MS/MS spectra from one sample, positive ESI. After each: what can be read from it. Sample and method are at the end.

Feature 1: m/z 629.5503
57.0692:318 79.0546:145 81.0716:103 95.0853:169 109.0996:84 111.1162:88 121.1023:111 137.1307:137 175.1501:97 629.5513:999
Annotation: Ion formula probably C41H73O4+. Retention time: 317 s.

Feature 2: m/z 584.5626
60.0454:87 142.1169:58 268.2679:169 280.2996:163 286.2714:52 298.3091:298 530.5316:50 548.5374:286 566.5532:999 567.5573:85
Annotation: Ion formula C36H74NO4+; adduct and structure open. Retention time: 347 s.

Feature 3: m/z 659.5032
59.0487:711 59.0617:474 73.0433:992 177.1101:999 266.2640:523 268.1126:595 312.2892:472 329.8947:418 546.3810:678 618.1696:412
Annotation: Ion formula probably C39H72KO5+. Another ion of the same compound would help confirm this. Much of the strong signal is not assigned to this ion. Retention time: 430 s.

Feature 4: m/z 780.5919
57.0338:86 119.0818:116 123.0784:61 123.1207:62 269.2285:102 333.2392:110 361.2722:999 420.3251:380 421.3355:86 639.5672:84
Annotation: Likely formula C45H82NO7P ([M+H]+, ion C45H83NO7P+). Class: Glycerophospholipids. Confidence 0.94. Retention time: 411 s.
Peak assignments: 639.5672: C43H75O3+ (loss of C2H8NO4P); 420.3251: C29H42NO+; 361.2722: C23H37O3+; 57.0338: C3H5O+

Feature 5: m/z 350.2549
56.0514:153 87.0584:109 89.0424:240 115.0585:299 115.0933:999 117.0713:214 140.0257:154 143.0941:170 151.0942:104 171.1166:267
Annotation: Small ions: 171.1166 C13H15+. Retention time: 439 s.

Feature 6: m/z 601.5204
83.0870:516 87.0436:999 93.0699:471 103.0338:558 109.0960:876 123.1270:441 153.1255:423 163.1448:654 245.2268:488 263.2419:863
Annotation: Ion formula probably C39H69O4+. Retention time: 398 s.

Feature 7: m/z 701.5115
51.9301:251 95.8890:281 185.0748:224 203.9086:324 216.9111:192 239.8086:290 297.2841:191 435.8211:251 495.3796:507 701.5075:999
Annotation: Ion formula probably C41H74KO6+. Another ion of the same compound would help confirm this. Much of the strong signal is not assigned to this ion. Retention time: 456 s.

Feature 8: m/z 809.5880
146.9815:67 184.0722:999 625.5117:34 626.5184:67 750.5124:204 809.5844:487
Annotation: Ion formula probably C44H84NNaO8P+. Class: Glycerophospholipids. The selected precursor is its M+1 isotope peak. Confidence 0.85. Retention time: 343 s.

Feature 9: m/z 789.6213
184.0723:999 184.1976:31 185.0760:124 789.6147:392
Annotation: A weak lead: PC 36:1, C44H86NO8P, [M+H]+. The selected precursor is its M+1 isotope peak. Confidence 0.64. Retention time: 380 s.

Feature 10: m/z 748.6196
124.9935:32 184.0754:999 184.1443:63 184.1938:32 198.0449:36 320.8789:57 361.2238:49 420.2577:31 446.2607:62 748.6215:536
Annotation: Likely the lipid PC O-34:0 (C42H86NO7P, [M+H]+). Confidence 0.74. Retention time: 400 s.
Peak assignments: 748.6215: C42H87NO7P+ precursor; 184.0754: C12H10NO+

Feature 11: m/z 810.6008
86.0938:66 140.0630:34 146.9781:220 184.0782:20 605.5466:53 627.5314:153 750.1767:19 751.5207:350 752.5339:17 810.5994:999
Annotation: Ion formula probably C46H85NO8P+. This scan alone may not settle the call. Retention time: 377 s.

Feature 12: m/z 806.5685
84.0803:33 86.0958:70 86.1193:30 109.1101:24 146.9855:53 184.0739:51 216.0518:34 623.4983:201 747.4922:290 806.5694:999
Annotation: Likely the lipid PC 36:3 (C44H82NO8P, [M+Na]+). Confidence 0.80. Retention time: 321 s.
Peak assignments: 806.5694: C44H82NNaO8P+ precursor; 747.4922: C41H73NaO8P+ (loss of C3H9N); 86.0958: C5H12N+; 84.0803: C5H10N+

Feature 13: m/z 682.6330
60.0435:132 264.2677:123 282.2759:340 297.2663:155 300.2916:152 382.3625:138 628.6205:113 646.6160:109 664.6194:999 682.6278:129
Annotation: Likely the lipid Cer 42:1;O4 (C42H83NO5, [M+H]+). Confidence 0.74. Retention time: 405 s.
Peak assignments: 682.6278: C42H84NO5+ precursor; 664.6194: C42H82NO4+ (loss of H2O); 628.6205: C39H82NO4+ (loss of C3H2O); 264.2677: C18H34N+; 60.0435: C2H6NO+

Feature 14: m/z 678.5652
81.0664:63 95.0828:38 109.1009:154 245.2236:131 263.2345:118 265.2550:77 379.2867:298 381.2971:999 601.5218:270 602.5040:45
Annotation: Ion formula probably C41H76NO6+. This scan alone may not settle the call. Retention time: 423 s.

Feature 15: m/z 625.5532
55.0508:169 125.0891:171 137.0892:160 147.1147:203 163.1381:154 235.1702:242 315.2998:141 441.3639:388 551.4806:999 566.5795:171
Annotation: No annotation. Retention time: 466 s.

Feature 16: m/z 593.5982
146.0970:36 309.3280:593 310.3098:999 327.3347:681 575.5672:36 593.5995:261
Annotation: [M+H]+ of C38H76N2O2; a weak lead is CCCCCCCCCCCCCCCCCC(=O)NCCNC(=O)CCCCCCCCCCCCCCCCC or something close to it. Class: Fatty Acyls. Confidence 0.52. Retention time: 442 s.
Peak assignments: 593.5995: C38H77N2O2+ precursor; 327.3347: C20H43N2O+; 310.3098: C20H40NO+
Ranked candidates for C38H76N2O2 [M+H]+: CCCCCCCCCCCCCCCCCC(=O)NCCNC(=O)CCCCCCCCCCCCCCCCC (43%); something else (57%)

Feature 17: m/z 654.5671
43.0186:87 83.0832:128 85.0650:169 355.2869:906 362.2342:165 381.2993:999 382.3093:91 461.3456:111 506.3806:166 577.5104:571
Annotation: Ion formula probably C39H76NO6+. Class: Glycerolipids. Confidence 0.83. Retention time: 454 s.
Peak assignments: 381.2993: C23H41O4+; 355.2869: C24H37NO+•; 85.0650: C5H9O+; 43.0186: C2H3O+

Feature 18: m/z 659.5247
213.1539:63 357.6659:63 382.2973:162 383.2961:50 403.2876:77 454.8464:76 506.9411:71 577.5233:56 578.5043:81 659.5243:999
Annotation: Ion formula probably C39H72NaO6+. Another ion of the same compound would help confirm this. Retention time: 455 s.

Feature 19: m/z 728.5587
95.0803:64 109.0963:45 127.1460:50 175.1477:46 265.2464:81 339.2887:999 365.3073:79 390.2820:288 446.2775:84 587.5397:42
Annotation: Ion formula C41H79NO7P+; adduct and structure open. Class: Glycerophospholipids. This scan alone may not settle the call. Confidence 0.94. Retention time: 374 s.
Peak assignments: 587.5397: C39H71O3+ (loss of C2H8NO4P); 339.2887: C21H39O3+; 175.1477: C13H19+

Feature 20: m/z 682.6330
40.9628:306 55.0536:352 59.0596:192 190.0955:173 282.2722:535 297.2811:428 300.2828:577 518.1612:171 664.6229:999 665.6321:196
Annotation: Likely formula C42H83NO5 ([M+H]+, ion C42H84NO5+). Retention time: 434 s.

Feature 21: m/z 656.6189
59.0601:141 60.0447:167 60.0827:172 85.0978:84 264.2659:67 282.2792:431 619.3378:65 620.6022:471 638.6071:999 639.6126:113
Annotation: Likely the lipid Cer 40:0;O4 (C40H81NO5, [M+H]+). Confidence 0.74. Retention time: 433 s.
Peak assignments: 638.6071: C40H80NO4+ (loss of H2O); 282.2792: C18H36NO+; 60.0447: C2H6NO+

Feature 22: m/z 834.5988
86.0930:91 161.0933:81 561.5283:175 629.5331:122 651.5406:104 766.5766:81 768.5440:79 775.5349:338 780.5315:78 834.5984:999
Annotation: Ion formula probably C46H86NNaO8P+. Retention time: 359 s.

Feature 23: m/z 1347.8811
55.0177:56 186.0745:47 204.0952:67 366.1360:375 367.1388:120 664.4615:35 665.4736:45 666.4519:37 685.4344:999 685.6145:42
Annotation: Ion formula probably C84H126NaO8P2+. Another ion of the same compound would help confirm this. Much of the strong signal is not assigned to this ion. Retention time: 365 s.

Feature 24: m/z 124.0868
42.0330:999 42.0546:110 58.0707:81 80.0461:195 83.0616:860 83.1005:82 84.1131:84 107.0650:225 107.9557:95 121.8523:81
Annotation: Ion formula C6H10N3+; adduct and structure open. This scan alone may not settle the call. Retention time: 410 s.

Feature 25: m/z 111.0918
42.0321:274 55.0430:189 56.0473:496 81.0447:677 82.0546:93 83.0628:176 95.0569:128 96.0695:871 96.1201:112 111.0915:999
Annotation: Ion formula C6H11N2+; adduct and structure open. Retention time: 368 s.

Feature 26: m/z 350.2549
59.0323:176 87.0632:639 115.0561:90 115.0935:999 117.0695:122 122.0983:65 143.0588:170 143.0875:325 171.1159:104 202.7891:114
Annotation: Small ions: 171.1159 C13H15+, 117.0695 C9H9+. Retention time: 385 s.

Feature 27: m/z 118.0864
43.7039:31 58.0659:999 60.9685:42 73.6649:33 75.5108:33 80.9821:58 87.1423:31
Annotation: Ion formula C5H12NO2+; adduct and structure open. This scan alone may not settle the call. Confidence 0.92. Retention time: 436 s.
Peak assignments: 58.0659: C3H8N+ (loss of C2H4O2)

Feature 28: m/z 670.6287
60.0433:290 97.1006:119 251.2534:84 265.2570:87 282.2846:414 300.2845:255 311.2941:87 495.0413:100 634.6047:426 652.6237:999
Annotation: Losses from the precursor: 2 H2O to 634.6047. Small ions: 97.1006 C7H13+. Retention time: 453 s.

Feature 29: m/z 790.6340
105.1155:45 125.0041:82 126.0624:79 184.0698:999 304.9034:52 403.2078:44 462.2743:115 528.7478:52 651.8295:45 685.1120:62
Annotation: Ion formula C44H89NO8P+; adduct and structure open. Retention time: 416 s.

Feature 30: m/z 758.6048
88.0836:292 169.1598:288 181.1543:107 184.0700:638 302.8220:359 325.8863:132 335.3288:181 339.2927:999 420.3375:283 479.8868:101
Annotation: Ion formula probably C43H85NO7P+. Retention time: 453 s.

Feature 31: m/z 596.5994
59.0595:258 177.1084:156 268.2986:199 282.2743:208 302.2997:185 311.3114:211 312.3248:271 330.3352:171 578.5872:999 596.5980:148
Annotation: Likely formula C38H77NO3 ([M+H]+, ion C38H78NO3+). Class: Sphingolipids. Confidence 0.74. Retention time: 445 s.
Peak assignments: 596.5980: C38H78NO3+ precursor; 578.5872: C38H76NO2+ (loss of H2O); 330.3352: C20H44NO2+; 312.3248: C20H42NO+; 268.2986: C18H38N+

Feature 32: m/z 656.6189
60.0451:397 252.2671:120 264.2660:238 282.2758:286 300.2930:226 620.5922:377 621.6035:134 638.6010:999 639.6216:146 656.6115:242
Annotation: Ion formula probably C40H82NO5+. Retention time: 405 s.

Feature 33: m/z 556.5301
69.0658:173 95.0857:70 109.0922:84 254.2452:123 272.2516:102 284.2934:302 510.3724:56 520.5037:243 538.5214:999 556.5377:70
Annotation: Ion formula C34H70NO4+; adduct and structure open. Retention time: 318 s.

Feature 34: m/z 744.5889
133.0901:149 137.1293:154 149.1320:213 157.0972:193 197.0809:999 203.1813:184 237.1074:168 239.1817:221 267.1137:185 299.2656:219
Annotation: Small ions: 157.0972 C7H13N2O2+, 149.1320 C11H17+. Retention time: 469 s.

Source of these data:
Organism: Mus musculus
Method: Q-TOF positive mode, MS/MS, CSH column
Study: Metabolomics Workbench ST000321 - GNPS - Effects of LGG on current drinkers gut metabolism
